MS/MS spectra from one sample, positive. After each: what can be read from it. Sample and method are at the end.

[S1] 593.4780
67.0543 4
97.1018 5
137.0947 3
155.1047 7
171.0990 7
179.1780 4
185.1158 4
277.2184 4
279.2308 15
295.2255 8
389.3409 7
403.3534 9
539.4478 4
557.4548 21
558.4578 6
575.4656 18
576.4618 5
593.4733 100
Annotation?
Best ion formula, uncertain: C36H65O6+. The call may need more than this one scan. (p = 0.59).
Peaks: 593.4733: C36H65O6+ precursor; 575.4656: C36H63O5+ (loss of H2O); 557.4548: C36H61O4+ (loss of 2 H2O); 389.3409: C26H45O2+; 295.2255: C18H31O3+; 279.2308: C18H31O2+; 185.1158: C10H17O3+; 97.1018: C7H13+; 67.0543: C5H7+

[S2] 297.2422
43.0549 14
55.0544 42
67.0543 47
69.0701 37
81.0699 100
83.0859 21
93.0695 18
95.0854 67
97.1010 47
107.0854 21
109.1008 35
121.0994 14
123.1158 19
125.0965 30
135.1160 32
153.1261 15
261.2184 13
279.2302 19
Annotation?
A weak lead: FA 18:1;O2, C18H34O4, [M+H-H2O]+. (p = 0.54).
Peaks: 279.2302: C18H31O2+ (loss of H2O); 153.1261: C10H17O+ (loss of C8H16O2); 135.1160: C10H15+ (loss of C8H18O3); 125.0965: C8H13O+ (loss of C10H20O2); 123.1158: C9H15+ (loss of C9H18O3); 109.1008: C8H13+ (loss of C10H20O3); 107.0854: C8H11+ (loss of C10H22O3); 97.1010: C7H13+; 95.0854: C7H11+; 93.0695: C7H9+; 83.0859: C6H11+; 81.0699: C6H9+; 69.0701: C5H9+; 67.0543: C5H7+; 55.0544: C4H7+; 43.0549: C3H7+

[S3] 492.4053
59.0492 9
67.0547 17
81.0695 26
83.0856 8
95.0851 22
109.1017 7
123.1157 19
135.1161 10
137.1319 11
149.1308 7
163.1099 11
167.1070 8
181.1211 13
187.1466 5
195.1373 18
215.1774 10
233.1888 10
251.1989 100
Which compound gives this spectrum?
Ion C30H54NO4+, likely [M+NH4]+ of C30H50O4; structure open. (p = 0.90).
Peaks: 251.1989: C16H27O2+; 233.1888: C16H25O+; 195.1373: C12H19O2+; 181.1211: C11H17O2+; 167.1070: C10H15O2+; 137.1319: C10H17+; 135.1161: C10H15+; 123.1157: C9H15+; 109.1017: C8H13+; 95.0851: C7H11+; 83.0856: C6H11+; 81.0695: C6H9+; 67.0547: C5H7+; 59.0492: C3H7O+

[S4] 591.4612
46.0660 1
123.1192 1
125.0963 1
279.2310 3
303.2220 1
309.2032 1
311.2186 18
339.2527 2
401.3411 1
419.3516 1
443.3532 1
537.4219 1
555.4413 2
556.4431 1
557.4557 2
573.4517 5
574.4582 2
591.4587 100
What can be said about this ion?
Best ion formula, uncertain: C36H63O6+.

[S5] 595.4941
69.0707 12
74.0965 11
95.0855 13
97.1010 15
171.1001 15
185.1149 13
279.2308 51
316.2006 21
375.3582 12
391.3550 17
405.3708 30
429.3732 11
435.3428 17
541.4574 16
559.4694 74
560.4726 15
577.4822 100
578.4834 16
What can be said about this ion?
Best ion formula, uncertain: C36H67O6+. (p = 0.69).
Chance of each structure for C36H66O6 [M+H]+: CCCCCCC1C=CC(CCCCCCCC(=O)O)C(C(O)C(O)CCCCCCCC(=O)O)C1CCCCCC (in silico) 13%; CCCCCCC(O)CC=CCCCCCCC(C(=O)O)C(=CCC(O)CCCCCC)CCCCCCCC(=O)O 4%; CCCCCCC(O)CC=CCCCCCCC(C(=O)O)C(=CCCCCCCCCO)CCCCCCCC(=O)O 4%; none of these 79%
Peaks: 577.4822: C36H65O5+ (loss of H2O); 559.4694: C36H63O4+ (loss of 2 H2O); 405.3708: C27H49O2+ (loss of C9H18O4); 391.3550: C26H47O2+; 279.2308: C18H31O2+; 97.1010: C7H13+; 95.0855: C7H11+; 69.0707: C5H9+

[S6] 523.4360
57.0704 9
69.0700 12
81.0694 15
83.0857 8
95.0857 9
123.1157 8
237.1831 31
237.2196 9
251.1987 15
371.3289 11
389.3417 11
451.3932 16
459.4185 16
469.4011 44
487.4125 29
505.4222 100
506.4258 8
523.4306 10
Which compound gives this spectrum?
Best ion formula, uncertain: C32H59O5+. (p = 0.70).
Peaks: 523.4306: C32H59O5+ precursor; 505.4222: C32H57O4+ (loss of H2O); 487.4125: C32H55O3+ (loss of 2 H2O); 469.4011: C32H53O2+ (loss of 3 H2O); 459.4185: C31H55O2+ (loss of CH2O2 + H2O); 451.3932: C32H51O+ (loss of H8O4); 389.3417: C26H45O2+ (loss of C6H14O3); 123.1157: C9H15+; 95.0857: C7H11+; 83.0857: C6H11+; 81.0694: C6H9+; 69.0700: C5H9+; 57.0704: C4H9+

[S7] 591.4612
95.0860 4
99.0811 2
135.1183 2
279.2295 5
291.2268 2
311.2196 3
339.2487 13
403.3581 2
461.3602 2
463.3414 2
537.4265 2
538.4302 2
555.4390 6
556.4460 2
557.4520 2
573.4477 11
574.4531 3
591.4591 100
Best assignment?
Best ion formula, uncertain: C36H63O6+. (p = 0.80).
Peaks: 591.4591: C36H63O6+ precursor; 573.4477: C36H61O5+ (loss of H2O); 556.4460: C36H60O4+•; 555.4390: C36H59O4+ (loss of 2 H2O); 463.3414: C28H47O5+ (loss of C8H16O); 461.3602: C29H49O4+ (loss of C7H14O2); 311.2196: C18H31O4+; 99.0811: C6H11O+; 95.0860: C7H11+

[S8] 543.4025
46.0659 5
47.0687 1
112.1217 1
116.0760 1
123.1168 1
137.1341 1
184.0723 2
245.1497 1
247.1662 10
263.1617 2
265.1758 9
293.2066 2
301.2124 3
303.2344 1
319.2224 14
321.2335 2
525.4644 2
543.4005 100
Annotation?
Best ion formula, uncertain: C32H56NaO5+. (p = 0.55).
Peaks: 543.4005: C32H56NaO5+ precursor; 319.2224: C18H32NaO3+; 301.2124: C18H30NaO2+; 265.1758: C14H26NaO3+; 263.1617: C14H24NaO3+; 247.1662: C14H24NaO2+; 245.1497: C14H22NaO2+; 184.0723: C9H12O4+•; 123.1168: C9H15+

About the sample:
Source: Homo sapiens
Instrument: 6545 Q-TOF LC/MS
Study: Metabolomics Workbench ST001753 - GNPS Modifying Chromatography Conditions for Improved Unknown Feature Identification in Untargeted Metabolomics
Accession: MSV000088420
